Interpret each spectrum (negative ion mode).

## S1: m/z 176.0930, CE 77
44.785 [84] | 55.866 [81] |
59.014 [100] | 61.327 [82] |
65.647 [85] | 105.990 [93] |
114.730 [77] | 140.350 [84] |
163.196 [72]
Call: Ion formula probably C7H14NO4-. Some main peaks are unassigned, so the spectrum may be mixed. Eluted at 347 s.

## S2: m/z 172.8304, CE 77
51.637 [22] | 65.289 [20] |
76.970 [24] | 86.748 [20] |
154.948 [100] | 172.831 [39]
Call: Likely inorganic or metal-containing ion. A better scan would help confirm this. Estimated probability 0.78. The spectrum may be mixed. Eluted at 348 s.

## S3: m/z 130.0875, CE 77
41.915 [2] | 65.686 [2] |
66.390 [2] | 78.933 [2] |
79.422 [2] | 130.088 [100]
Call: Composition C6H12NO2-; not identified further. A better scan would help confirm this. Eluted at 348 s.

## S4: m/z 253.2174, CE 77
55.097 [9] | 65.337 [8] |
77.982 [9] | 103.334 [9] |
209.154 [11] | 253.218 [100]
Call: Composition C16H29O2-; not identified further. A better scan would help confirm this. Eluted at 348 s.

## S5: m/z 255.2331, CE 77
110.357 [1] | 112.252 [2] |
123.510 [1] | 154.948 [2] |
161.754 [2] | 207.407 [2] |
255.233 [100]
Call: Composition C16H31O2-; not identified further. A better scan would help confirm this. Eluted at 349 s.

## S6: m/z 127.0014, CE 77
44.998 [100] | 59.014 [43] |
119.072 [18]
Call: Likely salt cluster ion: C3H4O4Na-. A better scan would help confirm this. Estimated probability 0.95. Eluted at 349 s.

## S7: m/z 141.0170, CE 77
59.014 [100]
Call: Ion formula probably C4H6NaO4-. Another ion of the same compound would help confirm this. Estimated probability 0.82. Eluted at 350 s.
Fragment ions: 59.014 C2H3O2-

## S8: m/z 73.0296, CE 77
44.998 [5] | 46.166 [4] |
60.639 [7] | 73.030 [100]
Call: Composition C3H5O2-; not identified further. A better scan would help confirm this. Eluted at 350 s.

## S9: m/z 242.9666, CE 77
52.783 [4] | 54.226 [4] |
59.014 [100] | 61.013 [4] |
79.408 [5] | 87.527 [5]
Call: Ion formula probably C9H8BrO3-. A better scan would help confirm this. Estimated probability 0.70. Eluted at 350 s.
Fragment ions: 59.014 C2H3O2-

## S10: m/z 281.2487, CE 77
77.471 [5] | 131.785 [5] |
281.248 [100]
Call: Composition C18H33O2-; not identified further. A better scan would help confirm this. Eluted at 350 s.

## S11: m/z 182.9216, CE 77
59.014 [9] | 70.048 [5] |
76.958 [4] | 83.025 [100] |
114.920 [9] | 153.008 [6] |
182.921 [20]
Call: Unassigned. Eluted at 350 s.

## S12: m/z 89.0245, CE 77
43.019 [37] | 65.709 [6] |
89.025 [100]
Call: Composition C3H5O3-; not identified further. A better scan would help confirm this. Estimated probability 0.98. Eluted at 350 s.
Fragment ions: 89.025 precursor; 43.019 C2H3O-

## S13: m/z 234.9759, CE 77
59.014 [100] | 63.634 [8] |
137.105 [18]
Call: Likely inorganic or metal-containing ion. A better scan would help confirm this. Estimated probability 0.78. Eluted at 350 s.

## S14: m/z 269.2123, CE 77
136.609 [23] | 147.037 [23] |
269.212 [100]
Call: Ion formula probably C16H29O3-. A better scan would help confirm this. Eluted at 350 s.

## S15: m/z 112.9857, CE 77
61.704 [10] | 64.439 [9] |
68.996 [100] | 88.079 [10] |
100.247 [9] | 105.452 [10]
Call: C2F3O2-; most likely C2HF3O2 as [M-H]-. No structure assigned. Class: Carboxylic acids and derivatives. A better scan would help confirm this. Estimated probability 0.90. Eluted at 350 s.
Fragment ions: 68.996 CF3-
Structure candidates for C2HF3O2 [M-H]-, most likely first: Trifluoroacetic acid, O=C(O)C(F)(F)F: 39%; 2,2-difluoro-2-hydroxyacetyl fluoride, O=C(F)C(O)(F)F: 9%; 3,3,4-trifluorodioxetane, FC1OOC1(F)F: 4%; something else: 48%

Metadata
Source: Escherichia coli
Mass spectrometer: Thermo Orbitrap Exploris 240
Time: 4 h
Material: bacterial cell pellet
Treatment: untreated growth control
Strain: clinical isolate
Data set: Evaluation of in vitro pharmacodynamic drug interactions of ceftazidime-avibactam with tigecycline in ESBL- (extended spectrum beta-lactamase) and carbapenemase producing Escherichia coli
